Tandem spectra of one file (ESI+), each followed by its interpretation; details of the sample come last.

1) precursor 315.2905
strong (>30%): 83.086 [C6H11+] 149.060 247.243 265.252 [C18H33O+ (loss of CH6O2)] 297.278 [C19H37O2+ (loss of H2O)]
medium (5-30%): 97.065 [C6H9O+] 105.032 125.097 135.116 [C10H15+] 149.132 [C11H17+]
Result: Likely formula C19H38O3 ([M+H]+, ion C19H39O3+). (p = 0.99). Observed at 418 s.
Possible structures for C19H38O3 [M+H]+ (probability): 0.06 methyl 8-hydroxyoctadecanoate, CCCCCCCCCCC(O)CCCCCCC(=O)OC; 0.04 methyl (9R)-9-hydroxyoctadecanoate, CCCCCCCCCC(O)CCCCCCCC(=O)OC; 0.03 methyl 13-hydroxyoctadecanoate, CCCCCC(O)CCCCCCCCCCCC(=O)OC; 0.03 Octadecanoic acid, 7-hydroxy-, methyl ester, CCCCCCCCCCCC(O)CCCCCC(=O)OC; 0.84 something else

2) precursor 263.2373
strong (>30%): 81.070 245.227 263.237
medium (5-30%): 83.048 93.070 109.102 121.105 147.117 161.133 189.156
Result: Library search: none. Formula: undetermined. Small ions: 147.117 C11H15+, 93.070 C7H9+, 83.048 C5H7O+. Observed at 414 s.

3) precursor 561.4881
strong (>30%): 81.069 [C6H9+] 83.085 [C6H11+] 95.085 [C7H11+] 97.100 [C7H13+] 109.100 [C8H13+] 111.117 [C8H15+] 123.116 [C9H15+] 245.227 263.238 561.489 [C36H65O4+ precursor]
Result: Composition C36H65O4+; not identified further. (p = 1.00). Observed at 413 s.

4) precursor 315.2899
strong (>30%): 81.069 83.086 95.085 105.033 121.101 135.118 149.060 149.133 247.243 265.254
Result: Composition C19H39O3+; not identified further. This ion alone may not settle the call. Observed at 418 s.

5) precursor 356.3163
strong (>30%): 118.086 [C5H12NO2+]
medium (5-30%): 93.064 99.064 108.053 119.088 220.098 221.030 222.190 310.280 331.300
Result: [M+H]+ of C21H41NO3; a weak lead is N-Palmitoyl valine, CCCCCCCCCCCCCCCC(=O)NC(C(=O)O)C(C)C or something close to it. (p = 0.58). Observed at 418 s.

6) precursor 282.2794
strong (>30%): 282.280 [C18H36NO+ precursor]
medium (5-30%): 83.085 [C6H11+] 97.100 [C7H13+] 109.102 [C8H13+] 111.117 [C8H15+] 114.091 [C6H12NO+] 128.106 [C7H14NO+] 135.116 [C10H15+] 247.242 [C18H31+ (loss of H2O + NH3)] 265.253
Result: Tentatively the lipid FA 18:1 amide (C18H35NO, [M+H]+). (p = 0.53). Observed at 407 s.

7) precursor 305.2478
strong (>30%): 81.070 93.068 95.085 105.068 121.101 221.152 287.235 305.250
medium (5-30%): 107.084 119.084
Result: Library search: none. Formula: undetermined. Small ions: 121.101 C9H13+, 95.085 C7H11+, 81.070 C6H9+. Observed at 411 s.

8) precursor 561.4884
strong (>30%): 81.069 [C6H9+] 83.085 [C6H11+] 95.085 [C7H11+] 97.101 [C7H13+] 111.117 [C8H15+] 125.133 [C9H17+] 133.100 [C10H13+] 245.226 [C18H29+] 263.237 561.485 [C36H65O4+ precursor]
Result: Composition C36H65O4+; not identified further. Likely class: Fatty Acyls. (p = 1.00). Observed at 414 s.

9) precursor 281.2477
strong (>30%): 81.069 [C6H9+] 83.085 [C6H11+] 95.086 [C7H11+] 97.101 [C7H13+] 109.100 [C8H13+] 111.116 [C8H15+] 245.227 263.238
medium (5-30%): 165.128 [C11H17O+] 175.149
Result: Likely formula C18H32O2 ([M+H]+, ion C18H33O2+). Likely class: Fatty Acyls. (p = 0.83). Observed at 413 s.

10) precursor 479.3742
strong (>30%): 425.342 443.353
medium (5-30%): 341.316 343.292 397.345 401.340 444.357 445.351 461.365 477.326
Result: Likely formula C29H50O5 ([M+H]+, ion C29H51O5+). Observed at 415 s.

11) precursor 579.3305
strong (>30%): 180.990 [C4H6O6P+] 188.994 [C6H6O5P+] 216.990 234.999 [C7H8O7P+] 262.994 [C8H8O8P+] 319.059 449.195
medium (5-30%): 145.005 [C5H6O3P+] 152.994 [C3H6O5P+] 237.052 [C8H14O6P+]
Result: Tentative composition C28H52O10P+. (p = 0.67). Observed at 423 s.

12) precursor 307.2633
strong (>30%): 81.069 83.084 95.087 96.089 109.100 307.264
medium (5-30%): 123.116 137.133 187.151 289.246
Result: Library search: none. Formula: undetermined. Small ions: 137.133 C10H17+. Observed at 426 s.

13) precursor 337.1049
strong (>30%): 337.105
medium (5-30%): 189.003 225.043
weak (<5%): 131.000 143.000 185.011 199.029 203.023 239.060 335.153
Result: Tentative composition C18H18NaO5+. This scan alone may not settle the call. Observed at 415 s.

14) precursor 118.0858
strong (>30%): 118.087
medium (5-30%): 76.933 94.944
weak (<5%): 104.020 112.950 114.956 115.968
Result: Tentative composition C5H12NO2+. This scan alone may not settle the call. Observed at 420 s.

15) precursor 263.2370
strong (>30%): 81.070 [C6H9+] 95.085 [C7H11+] 245.228 263.238 [C18H31O+ precursor]
medium (5-30%): 105.071 123.116 [C9H15+] 133.101 [C10H13+] 137.133 [C10H17+] 165.164 [C12H21+ (loss of C6H10O)] 179.186
Result: Composition C18H31O+; not identified further. This scan alone may not settle the call. (p = 0.97). Observed at 413 s.

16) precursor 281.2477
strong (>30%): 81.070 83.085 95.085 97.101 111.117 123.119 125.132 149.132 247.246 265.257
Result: Composition C18H33O2+; not identified further. Observed at 410 s.

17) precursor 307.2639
strong (>30%): 81.069 [C6H9+] 95.085 [C7H11+] 109.101 [C8H13+] 123.117 [C9H15+] 307.263 [C20H35O2+ precursor]
medium (5-30%): 83.087 93.070 [C7H9+] 137.134 195.135 223.173
Result: Likely formula C20H34O2 ([M+H]+, ion C20H35O2+). (p = 0.77). Observed at 425 s.

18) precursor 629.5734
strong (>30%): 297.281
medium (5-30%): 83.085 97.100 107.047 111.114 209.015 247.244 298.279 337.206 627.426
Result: Tentative composition C38H77O6+. This scan alone may not settle the call. Observed at 419 s.

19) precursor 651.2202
strong (>30%): 337.106 [C20H17O5+] 338.111
medium (5-30%): 251.128 257.041 [C12H10NaO5+] 332.147 647.356 647.455 648.439 649.439 649.494
Result: Tentative composition C36H36NaO10+. (p = 0.57). Observed at 405 s.

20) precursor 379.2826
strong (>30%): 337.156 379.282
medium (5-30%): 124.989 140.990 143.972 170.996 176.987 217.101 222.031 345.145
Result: Tentative composition C21H40NaO4+. This ion alone may not settle the call. Much of the strong signal is not assigned to this ion. Observed at 415 s.

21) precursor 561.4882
strong (>30%): 83.085 [C6H11+] 95.085 [C7H11+] 97.100 [C7H13+] 111.116 [C8H15+] 245.227 263.238 561.488 [C36H65O4+ precursor]
medium (5-30%): 121.101 [C9H13+] 147.117 [C11H15+] 175.148 [C13H19+]
Result: Composition C36H65O4+; not identified further. (p = 1.00). Observed at 412 s.

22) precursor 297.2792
strong (>30%): 83.085 [C6H11+] 95.085 [C7H11+] 97.101 [C7H13+] 109.101 [C8H13+] 121.102 [C9H13+] 135.117 [C10H15+] 149.133 [C11H17+] 247.242 [C18H31+ (loss of CH6O2)] 248.246 265.254
Result: Likely formula C19H36O2 ([M+H]+, ion C19H37O2+). (p = 0.84). Observed at 417 s.

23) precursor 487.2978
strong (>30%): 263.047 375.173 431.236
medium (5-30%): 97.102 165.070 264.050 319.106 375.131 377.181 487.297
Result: Tentative composition C29H44O4P+. This scan alone may not settle the call. Observed at 405 s.

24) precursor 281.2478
strong (>30%): 81.070 [C6H9+] 83.085 [C6H11+] 95.085 [C7H11+] 97.101 [C7H13+] 109.101 [C8H13+] 111.116 [C8H15+] 147.117 [C11H15+] 161.132 245.226 [C18H29+ (loss of 2 H2O)] 263.238
Result: Likely formula C18H32O2 ([M+H]+, ion C18H33O2+). Likely class: Fatty Acyls. (p = 0.83). Observed at 412 s.

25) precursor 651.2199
strong (>30%): 337.106 [C20H17O5+]
medium (5-30%): 338.109 339.111 648.434 648.469 649.448
weak (<5%): 264.085 323.094 367.200 468.851
Result: Tentative composition C36H36NaO10+. (p = 0.79). Observed at 406 s.

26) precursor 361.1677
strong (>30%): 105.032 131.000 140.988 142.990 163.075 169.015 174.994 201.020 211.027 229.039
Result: Tentative composition C20H26ClN2O2+. Observed at 409 s.

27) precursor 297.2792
strong (>30%): 83.086 [C6H11+] 95.085 [C7H11+] 97.101 [C7H13+] 121.101 [C9H13+] 135.117 [C10H15+] 149.133 [C11H17+] 247.243 265.253
medium (5-30%): 109.101 [C8H13+] 111.117 [C8H15+]
Result: Composition C19H37O2+; not identified further. (p = 1.00). Observed at 418 s.

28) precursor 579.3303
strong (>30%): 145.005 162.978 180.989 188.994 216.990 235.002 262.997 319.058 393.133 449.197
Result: Tentative composition C28H52O10P+. Observed at 424 s.

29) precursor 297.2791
strong (>30%): 81.069 [C6H9+] 83.085 [C6H11+] 95.085 [C7H11+] 97.101 [C7H13+] 111.117 [C8H15+] 121.100 [C9H13+] 135.117 [C10H15+] 149.133 247.242 [C18H31+ (loss of CH6O2)] 265.253 [C18H33O+ (loss of CH4O)]
Result: Likely formula C19H36O2 ([M+H]+, ion C19H37O2+). (p = 0.84). Observed at 416 s.

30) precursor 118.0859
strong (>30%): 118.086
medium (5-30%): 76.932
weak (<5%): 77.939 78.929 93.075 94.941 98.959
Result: Likely inorganic or metal-containing ion. (p = 0.80). Observed at 422 s.

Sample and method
Sample origin: Homo sapiens
Mass spectrometer: maXis
Material: stool
Extract: ethanol extraction
Recent antibiotic use: <6 months
Dataset: CMI - UVA Fecal Metabolomics 10.11.2018
